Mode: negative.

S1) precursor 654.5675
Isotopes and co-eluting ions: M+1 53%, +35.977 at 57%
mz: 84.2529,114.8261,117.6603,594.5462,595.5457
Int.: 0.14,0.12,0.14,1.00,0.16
label: -,-,-,C37H72NO4- (C2H4O2 lost),-
Annotation: Composition C39H76NO6-; not identified further. Confidence 0.99. Eluted at 15.9 min. Energy setting: 30.

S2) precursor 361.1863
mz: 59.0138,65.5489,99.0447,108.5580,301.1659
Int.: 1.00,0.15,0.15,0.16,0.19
label: C2H3O2-,-,C5H7O2-,-,C15H25O6- (C2H4O2 lost)
Annotation: Composition C17H29O8-; not identified further. Confidence 0.94. The spectrum may be mixed. Eluted at 15.9 min. Energy setting: 30.

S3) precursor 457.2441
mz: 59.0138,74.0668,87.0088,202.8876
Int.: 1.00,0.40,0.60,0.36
label: C2H3O2-,-,C3H3O3-,-
Annotation: Tentative composition C23H37O9-. Another ion of the same compound would help confirm this. Confidence 0.59. The spectrum may be mixed. Eluted at 16.0 min. Energy setting: 30.

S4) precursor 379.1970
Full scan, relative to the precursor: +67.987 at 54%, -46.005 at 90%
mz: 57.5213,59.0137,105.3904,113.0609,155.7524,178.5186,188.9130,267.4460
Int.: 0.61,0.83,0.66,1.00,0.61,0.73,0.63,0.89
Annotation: Tentative composition C17H31O9-. Much of the strong signal is not assigned to this ion. Eluted at 15.9 min. Energy setting: 30.

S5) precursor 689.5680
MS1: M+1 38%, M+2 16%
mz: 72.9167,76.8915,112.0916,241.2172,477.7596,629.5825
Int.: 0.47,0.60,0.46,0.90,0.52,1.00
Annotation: Likely inorganic or metal-containing ion. Confidence 0.65. Eluted at 16.0 min. Energy setting: 30.

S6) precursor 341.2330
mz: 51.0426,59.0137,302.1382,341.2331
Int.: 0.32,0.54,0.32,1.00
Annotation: Tentative composition C19H33O5-. The spectrum may be mixed. Eluted at 16.0 min. Energy setting: 30.

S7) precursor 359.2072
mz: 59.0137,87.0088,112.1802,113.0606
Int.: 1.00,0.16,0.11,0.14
label: C2H3O2-,C3H3O3-,-,C6H9O2-
Annotation: Composition C18H31O7-; not identified further. Confidence 0.98. The spectrum may be mixed. Eluted at 16.0 min. Energy setting: 30.

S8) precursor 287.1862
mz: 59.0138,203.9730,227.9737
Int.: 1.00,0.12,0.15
label: C2H3O2-,-,-
Annotation: Tentative composition C15H27O5-. Another ion of the same compound would help confirm this. Confidence 0.89. The spectrum may be mixed. Eluted at 16.0 min. Energy setting: 30.

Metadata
Species: Caenorhabditis elegans
Mass spectrometer: Thermo Orbitrap ID-X Tribrid
Preparation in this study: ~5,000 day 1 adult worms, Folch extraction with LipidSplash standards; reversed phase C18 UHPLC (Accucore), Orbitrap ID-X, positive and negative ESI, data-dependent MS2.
Medium: NGM plates with OP50, 51 mM NaCl
Time: day 1 adult
Method: negative mode lipidomics, C18
Genotype: osm-8(dr170) mutant
Material: whole worms (day 1 adults)
Title: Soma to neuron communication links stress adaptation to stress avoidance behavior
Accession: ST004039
